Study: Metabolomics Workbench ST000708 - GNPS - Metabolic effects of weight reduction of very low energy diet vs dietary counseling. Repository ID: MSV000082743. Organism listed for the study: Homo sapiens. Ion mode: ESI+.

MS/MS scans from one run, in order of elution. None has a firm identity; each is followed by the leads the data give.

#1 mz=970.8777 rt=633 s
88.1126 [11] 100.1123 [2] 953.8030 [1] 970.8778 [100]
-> Ion formula probably C62H116NO6+.

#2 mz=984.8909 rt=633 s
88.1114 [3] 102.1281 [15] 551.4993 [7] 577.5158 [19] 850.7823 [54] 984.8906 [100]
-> Ion formula probably C63H118NO6+.
Peak formulas, by exact mass: 577.5158 C37H69O4+ | 850.7823 C53H104NO6+ | 984.8906 C63H118NO6+ precursor

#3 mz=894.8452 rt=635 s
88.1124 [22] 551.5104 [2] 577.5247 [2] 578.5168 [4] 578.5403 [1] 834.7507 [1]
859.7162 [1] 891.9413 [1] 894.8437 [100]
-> Composition C56H112NO6+; not identified further. Class: Glycerolipids. This scan alone may not settle the call.

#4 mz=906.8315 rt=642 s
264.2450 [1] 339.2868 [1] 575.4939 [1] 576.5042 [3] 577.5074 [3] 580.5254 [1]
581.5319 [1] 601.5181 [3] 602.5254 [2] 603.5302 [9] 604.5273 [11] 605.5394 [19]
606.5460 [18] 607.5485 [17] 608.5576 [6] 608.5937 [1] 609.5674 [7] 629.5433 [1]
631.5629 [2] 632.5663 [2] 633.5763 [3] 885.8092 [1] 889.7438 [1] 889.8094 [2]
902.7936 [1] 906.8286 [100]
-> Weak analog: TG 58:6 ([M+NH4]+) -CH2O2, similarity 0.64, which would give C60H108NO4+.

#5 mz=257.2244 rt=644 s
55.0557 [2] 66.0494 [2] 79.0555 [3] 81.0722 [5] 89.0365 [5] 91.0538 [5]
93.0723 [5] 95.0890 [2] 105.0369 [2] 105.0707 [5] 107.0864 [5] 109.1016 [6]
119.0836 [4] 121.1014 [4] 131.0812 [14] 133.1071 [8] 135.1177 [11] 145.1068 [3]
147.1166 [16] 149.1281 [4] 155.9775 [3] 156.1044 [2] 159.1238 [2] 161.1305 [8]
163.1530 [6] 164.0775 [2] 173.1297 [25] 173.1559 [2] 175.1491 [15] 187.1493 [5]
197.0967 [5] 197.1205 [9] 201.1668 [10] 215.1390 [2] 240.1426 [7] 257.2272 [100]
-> Composition C19H29+; not identified further.

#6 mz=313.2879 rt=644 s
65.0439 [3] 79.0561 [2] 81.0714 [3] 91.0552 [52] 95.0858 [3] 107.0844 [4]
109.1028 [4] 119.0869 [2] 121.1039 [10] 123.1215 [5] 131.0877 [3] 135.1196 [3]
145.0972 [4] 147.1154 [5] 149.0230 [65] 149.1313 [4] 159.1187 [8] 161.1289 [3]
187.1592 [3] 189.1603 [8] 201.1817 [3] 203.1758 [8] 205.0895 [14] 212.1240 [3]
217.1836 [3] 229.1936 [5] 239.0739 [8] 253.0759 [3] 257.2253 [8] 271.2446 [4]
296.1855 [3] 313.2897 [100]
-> Precursor loses C4H8 to 257.2253. Small ions: 91.0552 C7H7+.

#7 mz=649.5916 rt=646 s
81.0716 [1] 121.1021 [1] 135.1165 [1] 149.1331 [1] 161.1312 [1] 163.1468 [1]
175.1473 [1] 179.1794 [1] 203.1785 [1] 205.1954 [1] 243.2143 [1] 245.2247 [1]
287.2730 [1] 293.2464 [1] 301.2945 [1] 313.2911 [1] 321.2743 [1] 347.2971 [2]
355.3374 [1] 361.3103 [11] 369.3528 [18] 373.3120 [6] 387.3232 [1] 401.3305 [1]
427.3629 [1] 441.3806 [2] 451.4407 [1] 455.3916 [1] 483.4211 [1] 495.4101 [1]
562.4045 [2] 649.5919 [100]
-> A weak lead: CE 18:2, C45H76O2, [M+H]+.
Peak formulas, by exact mass: 149.1331 C11H17+ | 203.1785 C15H23+ | 287.2730 C21H35+ | 293.2464 C19H33O2+ | 313.2911 C23H37+ | 355.3374 C26H43+ | 361.3103 C24H41O2+ | 369.3528 C27H45+ | 373.3120 C25H41O2+ | 483.4211 C33H55O2+ | 649.5919 C45H77O2+ precursor

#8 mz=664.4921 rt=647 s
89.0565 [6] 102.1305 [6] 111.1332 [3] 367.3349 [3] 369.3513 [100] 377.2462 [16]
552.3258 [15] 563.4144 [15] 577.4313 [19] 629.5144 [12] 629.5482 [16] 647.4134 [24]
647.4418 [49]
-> Ion formula probably C39H70NO5S+. This scan alone may not settle the call.
Peak formulas, by exact mass: 369.3513 C27H45+ | 563.4144 C34H59O4S+
Candidates for C39H69NO5S [M+H]+, with the chance of each: CC(C)CCCC(C)C1CCC2C3CC=C4CC(OCCCCCCSC5OC(CN)C(O)C(O)C5O)CCC4(C)C3CCC12C (28%) | CC(C)CCCC(C)C1CCC2C3CC=C4CC(OCCCCCCNCC5OC(S)C(O)C(O)C5O)CCC4(C)C3CCC12C (6%) | CC(C)CCCC(C)C1CCC2C3CC=C4CC(OCCCCCCC(N)C5OC(S)C(O)C(O)C5O)CCC4(C)C3CCC12C (3%) | something else (63%)

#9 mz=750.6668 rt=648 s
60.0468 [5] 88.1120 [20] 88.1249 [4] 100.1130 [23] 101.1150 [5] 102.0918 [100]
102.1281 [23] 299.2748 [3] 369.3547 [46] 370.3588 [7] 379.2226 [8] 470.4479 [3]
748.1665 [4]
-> Small ions: 102.1281 C6H16N+, 102.0918 C5H12NO+, 100.1130 C6H14N+, 88.1120 C5H14N+.

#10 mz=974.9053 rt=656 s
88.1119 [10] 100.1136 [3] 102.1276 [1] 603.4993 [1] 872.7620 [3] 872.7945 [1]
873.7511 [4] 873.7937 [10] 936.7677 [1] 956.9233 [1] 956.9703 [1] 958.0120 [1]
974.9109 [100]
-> Ion formula probably C62H120NO6+. This scan alone may not settle the call.
Peak formulas, by exact mass: 873.7937 C56H105O6+ | 974.9109 C62H120NO6+ precursor

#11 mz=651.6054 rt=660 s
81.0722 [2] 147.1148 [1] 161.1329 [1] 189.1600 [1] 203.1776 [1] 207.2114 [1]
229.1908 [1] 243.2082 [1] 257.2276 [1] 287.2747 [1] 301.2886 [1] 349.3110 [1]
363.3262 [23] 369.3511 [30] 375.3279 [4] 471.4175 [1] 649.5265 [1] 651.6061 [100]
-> A weak lead: CE 18:1, C45H78O2, [M+H]+.
Peak formulas, by exact mass: 363.3262 C24H43O2+ | 369.3511 C27H45+ | 375.3279 C25H43O2+ | 651.6061 C45H79O2+ precursor

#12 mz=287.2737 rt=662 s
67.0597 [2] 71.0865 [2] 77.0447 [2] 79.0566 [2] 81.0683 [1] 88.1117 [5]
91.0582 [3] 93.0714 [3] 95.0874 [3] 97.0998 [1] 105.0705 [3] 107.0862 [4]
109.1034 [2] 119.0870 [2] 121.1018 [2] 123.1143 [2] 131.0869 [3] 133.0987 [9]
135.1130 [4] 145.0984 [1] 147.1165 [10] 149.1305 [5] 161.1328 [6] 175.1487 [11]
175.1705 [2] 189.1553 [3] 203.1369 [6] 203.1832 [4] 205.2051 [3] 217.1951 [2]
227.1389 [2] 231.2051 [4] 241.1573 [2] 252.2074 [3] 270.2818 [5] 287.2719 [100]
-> Ion formula probably C21H35+.

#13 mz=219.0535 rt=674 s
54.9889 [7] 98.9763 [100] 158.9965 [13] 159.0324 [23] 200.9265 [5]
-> Reads as metal adduct ion.

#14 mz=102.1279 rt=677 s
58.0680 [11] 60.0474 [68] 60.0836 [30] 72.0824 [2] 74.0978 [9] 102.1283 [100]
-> Ion formula probably C6H16N+.

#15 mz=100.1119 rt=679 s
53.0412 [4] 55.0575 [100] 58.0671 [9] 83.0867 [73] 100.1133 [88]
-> Composition C6H14N+; not identified further. This scan alone may not settle the call.

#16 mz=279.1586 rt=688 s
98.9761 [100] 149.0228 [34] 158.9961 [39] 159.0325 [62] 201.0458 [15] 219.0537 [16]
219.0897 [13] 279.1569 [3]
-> Likely calcium adduct ion: CaC10H27N2O4+.
